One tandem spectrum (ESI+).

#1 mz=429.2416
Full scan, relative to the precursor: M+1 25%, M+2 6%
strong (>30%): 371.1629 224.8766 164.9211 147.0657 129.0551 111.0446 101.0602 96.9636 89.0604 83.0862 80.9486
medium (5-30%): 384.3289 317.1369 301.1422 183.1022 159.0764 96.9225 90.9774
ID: Tentative composition C24H38KO4+. A better scan would help confirm this. Retention time: 307 s. Energy setting: 27.5.

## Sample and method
Source: Homo sapiens
Mass spectrometer: Thermo Q Exactive Orbitrap
Study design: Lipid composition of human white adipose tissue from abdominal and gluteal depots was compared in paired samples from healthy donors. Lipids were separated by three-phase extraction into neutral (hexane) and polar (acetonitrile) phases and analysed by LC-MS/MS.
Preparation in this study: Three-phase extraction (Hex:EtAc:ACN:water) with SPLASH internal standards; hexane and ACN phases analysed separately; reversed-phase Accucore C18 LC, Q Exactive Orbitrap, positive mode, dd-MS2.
Clinical group: healthy
Material: adipose tissue
Extract: acetonitrile phase (polar lipids)
This injection: sample source: Abdominal WAT
Dataset: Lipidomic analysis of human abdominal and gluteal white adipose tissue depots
